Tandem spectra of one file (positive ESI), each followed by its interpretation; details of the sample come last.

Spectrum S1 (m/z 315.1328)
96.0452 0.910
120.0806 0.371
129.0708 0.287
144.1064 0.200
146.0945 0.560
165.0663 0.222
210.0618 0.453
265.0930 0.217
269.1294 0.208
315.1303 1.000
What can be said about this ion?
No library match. No formula scored well. Mass differences fit CH2O2 to 269.1294. Fragments with one fitting formula: 129.0708 C10H9+, 120.0806 C8H10N+, 96.0452 C5H6NO+. Possible markers: 120.0806 (phenylalanine immonium). It comes off at 391 s.

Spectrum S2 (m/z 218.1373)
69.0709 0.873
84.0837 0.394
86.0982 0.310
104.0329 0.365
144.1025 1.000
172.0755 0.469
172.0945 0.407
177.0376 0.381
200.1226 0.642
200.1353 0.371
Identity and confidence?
Tentative composition C10H20NO4+. Much of the strong signal is not assigned to this ion. It comes off at 390 s.

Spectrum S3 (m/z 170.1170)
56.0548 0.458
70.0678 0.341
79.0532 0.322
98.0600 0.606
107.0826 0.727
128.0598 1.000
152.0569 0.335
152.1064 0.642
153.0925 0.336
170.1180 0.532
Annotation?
Likely formula C9H15NO2 ([M+H]+, ion C9H16NO2+). It comes off at 393 s.

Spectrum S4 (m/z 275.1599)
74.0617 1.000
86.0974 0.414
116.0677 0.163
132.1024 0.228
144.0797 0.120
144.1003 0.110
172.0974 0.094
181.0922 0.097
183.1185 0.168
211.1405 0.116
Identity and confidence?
Likely formula C12H22N2O5 ([M+H]+, ion C12H23N2O5+). Much of the strong signal is not assigned to this ion. It comes off at 392 s.

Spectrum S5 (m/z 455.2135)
70.0667 0.331
72.0809 0.240 [C4H10N+]
84.0447 0.100 [C4H6NO+]
116.0707 1.000 [C5H10NO2+]
195.0747 0.192
213.0867 0.097 [C9H13N2O4+]
215.1353 0.097
241.0747 0.235 [C17H9N2+]
312.1602 0.251 [C19H22NO3+]
340.1510 0.148 [C15H22N3O6+]
What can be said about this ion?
Likely formula C20H30N4O8 ([M+H]+, ion C20H31N4O8+). Likely class: Carboxylic acids and derivatives. Estimated probability 0.72. It comes off at 389 s.
Structure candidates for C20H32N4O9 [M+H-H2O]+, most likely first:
  CC(C)C(NC(=O)C(CCC(=O)O)NC(=O)C(N)CCC(=O)O)C(=O)N1CCCC1C(=O)O (in silico) (0.18)
  other (0.82)

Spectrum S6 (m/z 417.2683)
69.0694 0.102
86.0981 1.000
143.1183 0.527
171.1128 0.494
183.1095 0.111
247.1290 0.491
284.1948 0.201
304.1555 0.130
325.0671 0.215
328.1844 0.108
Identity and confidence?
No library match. No formula scored well. Fragments with one fitting formula: 69.0694 C5H9+. It comes off at 386 s.

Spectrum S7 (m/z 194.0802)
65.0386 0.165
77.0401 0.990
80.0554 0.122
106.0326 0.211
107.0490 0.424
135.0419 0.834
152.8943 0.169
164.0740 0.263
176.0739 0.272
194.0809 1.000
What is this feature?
Tentative composition C10H12NO3+. The call may need more than this one scan. It comes off at 390 s.

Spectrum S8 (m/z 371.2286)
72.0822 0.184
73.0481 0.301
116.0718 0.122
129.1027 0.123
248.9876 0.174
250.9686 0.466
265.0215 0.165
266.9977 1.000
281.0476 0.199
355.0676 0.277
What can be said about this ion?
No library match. No formula scored well. Fragments with one fitting formula: 116.0718 C5H10NO2+. It comes off at 389 s.

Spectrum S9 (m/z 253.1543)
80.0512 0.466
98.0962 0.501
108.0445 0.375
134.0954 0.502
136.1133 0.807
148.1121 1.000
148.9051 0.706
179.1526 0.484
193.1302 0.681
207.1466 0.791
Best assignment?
Likely formula C13H20N2O3 ([M+H]+, ion C13H21N2O3+). It comes off at 385 s.

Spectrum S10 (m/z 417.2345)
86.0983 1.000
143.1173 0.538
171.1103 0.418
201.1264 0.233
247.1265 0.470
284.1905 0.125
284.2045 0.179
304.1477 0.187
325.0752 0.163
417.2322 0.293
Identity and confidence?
Tentative composition C18H33N4O7+. The call may need more than this one scan. It comes off at 389 s.

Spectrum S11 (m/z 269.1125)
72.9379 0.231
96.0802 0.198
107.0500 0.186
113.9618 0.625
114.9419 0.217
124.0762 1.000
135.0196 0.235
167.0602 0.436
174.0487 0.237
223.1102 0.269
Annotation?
Tentative composition C12H17N2O5+. It comes off at 392 s.

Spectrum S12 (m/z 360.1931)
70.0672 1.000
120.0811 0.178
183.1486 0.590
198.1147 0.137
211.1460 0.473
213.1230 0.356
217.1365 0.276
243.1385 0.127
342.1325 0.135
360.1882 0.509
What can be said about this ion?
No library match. No formula scored well. Fragments with one fitting formula: 120.0811 C8H10N+. Possible markers: 120.0811 (phenylalanine immonium). It comes off at 389 s.

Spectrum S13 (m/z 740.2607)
145.0285 0.150 [C9H5O2+]
156.0748 0.221
177.0527 0.687
235.1179 0.217 [C10H19O6+]
240.0934 0.132 [C19H12+•]
253.1274 0.453 [C10H21O7+]
309.0967 1.000 [C15H17O7+]
323.1277 0.277 [C20H19O4+]
441.1211 0.097
441.1407 0.275 [C20H25O11+]
What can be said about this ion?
[M+NH4]+ of C30H42O20; a weak lead is COc1cc(C=CC(=O)OCC2OC(OC3C(O)COC(OC4COC(O)C(O)C4O)C3O)C(OC3OCC(O)C(O)C3O)C2O)ccc1O or something close to it. Estimated probability 0.51. It comes off at 386 s.
Structure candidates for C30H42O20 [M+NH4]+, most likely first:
  COc1cc(C=CC(=O)OCC2OC(OC3C(O)COC(OC4COC(O)C(O)C4O)C3O)C(OC3OCC(O)C(O)C3O)C2O)ccc1O (0.15)
  COc1cc(C=CC(=O)OCC2OC(OC3C(OC4OCC(O)C(O)C4O)COC(OC(CO)C(O)C(O)C=O)C3O)C(O)C2O)ccc1O (0.12)
  COc1cc(C=CC(=O)OCC2OC(OC3C(O)COC(OC4COC(OC5COC(O)C(O)C5O)C(O)C4O)C3O)C(O)C2O)ccc1O (0.09)
  COc1cc(C=CC(=O)OCC2OC(OC3C(OC4OCC(OC5OCC(O)C(O)C5O)C(O)C4O)COC(O)C3O)C(O)C2O)ccc1O (0.04)
  COc1cc(C=CC(=O)OCC2OC(OC3C(OC4OCC(O)C(O)C4O)COC(OC4COC(O)C(O)C4O)C3O)C(O)C2O)ccc1O (in silico) (0.03)
  other (0.57)

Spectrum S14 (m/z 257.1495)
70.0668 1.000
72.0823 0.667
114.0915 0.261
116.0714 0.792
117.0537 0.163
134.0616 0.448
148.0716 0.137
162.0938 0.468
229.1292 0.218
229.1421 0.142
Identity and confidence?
Tentative composition C12H21N2O4+. This ion alone may not settle the call. It comes off at 388 s.

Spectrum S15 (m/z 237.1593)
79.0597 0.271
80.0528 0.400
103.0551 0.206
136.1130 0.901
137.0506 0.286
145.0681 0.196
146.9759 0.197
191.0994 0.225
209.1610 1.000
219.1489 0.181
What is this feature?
Likely formula C13H20N2O2 ([M+H]+, ion C13H21N2O2+). It comes off at 393 s.

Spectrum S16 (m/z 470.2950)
84.0464 0.305
86.0988 0.703
101.0716 0.248 [C4H9N2O+]
199.1802 0.674 [C11H23N2O+]
226.1191 0.895 [C10H16N3O3+]
227.1005 0.946 [C5H15N4O6+]
227.1765 0.502 [C12H23N2O2+]
242.1523 0.260
244.1302 0.430 [C10H18N3O4+]
355.2372 1.000
Best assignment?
Likely formula C22H39N5O6 ([M+H]+, ion C22H40N5O6+). Estimated probability 0.89. It comes off at 392 s.

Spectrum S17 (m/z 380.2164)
86.0957 0.378 [C5H12N+]
120.0812 1.000 [C8H10N+]
131.0522 0.111
233.1620 0.834
249.1300 0.175
261.1441 0.168 [C11H21N2O5+]
281.1195 0.186
292.1302 0.178 [C14H18N3O4+ loss of C5H12O]
362.1945 0.092
380.2184 0.324 [precursor]
What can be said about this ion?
[M+H]+ of C19H29N3O5; a weak lead is Leu-Phe-Thr, CC(C)CC(N)C(=O)NC(Cc1ccccc1)C(=O)NC(C(=O)O)C(C)O or something close to it. Likely class: Polypeptides. Estimated probability 0.52. It comes off at 391 s.
Structure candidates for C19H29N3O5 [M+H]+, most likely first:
  Ile-Phe-Thr, CCC(C)C(N)C(=O)NC(Cc1ccccc1)C(=O)NC(C(=O)O)C(C)O (0.22)
  Leu-Phe-Thr, CC(C)CC(N)C(=O)NC(Cc1ccccc1)C(=O)NC(C(=O)O)C(C)O (0.19)
  other (0.59)

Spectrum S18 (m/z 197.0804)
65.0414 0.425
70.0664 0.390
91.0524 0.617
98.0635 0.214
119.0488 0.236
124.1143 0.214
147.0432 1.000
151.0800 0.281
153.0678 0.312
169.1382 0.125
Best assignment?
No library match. No formula scored well. It comes off at 393 s.

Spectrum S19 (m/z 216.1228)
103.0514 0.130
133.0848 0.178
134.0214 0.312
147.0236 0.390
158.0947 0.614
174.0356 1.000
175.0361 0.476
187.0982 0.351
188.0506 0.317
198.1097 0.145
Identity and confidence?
Tentative composition C10H18NO4+. It comes off at 386 s.

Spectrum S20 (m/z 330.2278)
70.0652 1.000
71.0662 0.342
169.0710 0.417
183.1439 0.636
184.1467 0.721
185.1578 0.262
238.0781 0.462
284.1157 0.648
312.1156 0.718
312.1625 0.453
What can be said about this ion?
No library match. No formula scored well. Fragments with one fitting formula: 70.0652 C4H8N+. Possible markers: 70.0652 (proline immonium). It comes off at 391 s.

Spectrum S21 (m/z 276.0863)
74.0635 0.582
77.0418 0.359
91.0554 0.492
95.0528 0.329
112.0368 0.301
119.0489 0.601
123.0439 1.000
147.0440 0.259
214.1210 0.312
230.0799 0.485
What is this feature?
Likely formula C14H13NO5 ([M+H]+, ion C14H14NO5+). It comes off at 391 s.

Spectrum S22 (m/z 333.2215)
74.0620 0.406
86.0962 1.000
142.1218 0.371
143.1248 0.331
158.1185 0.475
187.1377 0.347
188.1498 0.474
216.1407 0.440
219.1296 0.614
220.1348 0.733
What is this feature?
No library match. No formula scored well. Fragments with one fitting formula: 158.1185 C8H16NO2+, 86.0962 C5H12N+. Possible markers: 86.0962 (leucine or isoleucine immonium). It comes off at 388 s.

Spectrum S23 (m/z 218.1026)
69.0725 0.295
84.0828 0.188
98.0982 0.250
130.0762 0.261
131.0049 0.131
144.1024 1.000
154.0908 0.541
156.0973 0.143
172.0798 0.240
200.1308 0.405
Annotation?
Likely formula C9H15NO5 ([M+H]+, ion C9H16NO5+). Much of the strong signal is not assigned to this ion. It comes off at 393 s.

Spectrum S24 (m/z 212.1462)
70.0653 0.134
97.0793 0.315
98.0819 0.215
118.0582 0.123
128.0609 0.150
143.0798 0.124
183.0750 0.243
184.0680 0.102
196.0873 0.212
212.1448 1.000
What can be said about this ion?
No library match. No formula scored well. Fragments with one fitting formula: 70.0653 C4H8N+. Possible markers: 70.0653 (proline immonium). It comes off at 390 s.

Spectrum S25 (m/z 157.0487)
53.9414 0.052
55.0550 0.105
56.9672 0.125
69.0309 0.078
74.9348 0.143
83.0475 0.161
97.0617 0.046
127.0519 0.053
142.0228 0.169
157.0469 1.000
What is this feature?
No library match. No formula scored well. Mass differences fit C2H2O3 to 83.0475. Fragments with one fitting formula: 55.0550 C4H7+. It comes off at 394 s.

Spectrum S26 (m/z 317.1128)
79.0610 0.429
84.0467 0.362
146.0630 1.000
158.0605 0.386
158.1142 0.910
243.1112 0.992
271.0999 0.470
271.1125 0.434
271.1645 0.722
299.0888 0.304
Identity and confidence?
Tentative composition C16H17N2O5+. This ion alone may not settle the call. Much of the strong signal is not assigned to this ion. It comes off at 386 s.

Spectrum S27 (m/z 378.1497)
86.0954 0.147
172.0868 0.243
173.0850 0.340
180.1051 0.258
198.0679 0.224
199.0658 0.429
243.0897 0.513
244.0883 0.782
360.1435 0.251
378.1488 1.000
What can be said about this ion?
[M+H]+ of C17H20N4O6, probably Riboflavin, Cc1cc2nc3c(=O)[nH]c(=O)nc-3n(CC(O)C(O)C(O)CO)c2cc1C. The selected precursor is its M+1 isotope peak. Estimated probability 0.71. It comes off at 390 s.

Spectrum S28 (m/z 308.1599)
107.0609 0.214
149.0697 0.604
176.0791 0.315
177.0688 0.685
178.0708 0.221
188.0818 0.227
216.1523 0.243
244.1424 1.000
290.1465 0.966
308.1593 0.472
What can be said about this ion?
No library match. No formula scored well. It comes off at 391 s.

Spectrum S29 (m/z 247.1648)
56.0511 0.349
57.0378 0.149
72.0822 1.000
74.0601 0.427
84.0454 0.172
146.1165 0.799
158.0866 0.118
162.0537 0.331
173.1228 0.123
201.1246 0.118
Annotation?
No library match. No formula scored well. Mass differences fit C2H6O to 201.1246. Fragments with one fitting formula: 84.0454 C4H6NO+, 74.0601 C3H8NO+. Possible markers: 84.0454 (glutamate or glutamine fragment). It comes off at 388 s.

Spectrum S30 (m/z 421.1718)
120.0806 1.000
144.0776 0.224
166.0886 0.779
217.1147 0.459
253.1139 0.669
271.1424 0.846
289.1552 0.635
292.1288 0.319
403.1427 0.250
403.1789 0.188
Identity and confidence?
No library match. No formula scored well. Mass differences fit C5H7NO3 to 292.1288. Fragments with one fitting formula: 120.0806 C8H10N+. Possible markers: 120.0806 (phenylalanine immonium). It comes off at 390 s.

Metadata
Source given for the study: vinegar
Instrument: Agilent 5977B,  TripleTOF5600
Material: commercial vinegar
Title: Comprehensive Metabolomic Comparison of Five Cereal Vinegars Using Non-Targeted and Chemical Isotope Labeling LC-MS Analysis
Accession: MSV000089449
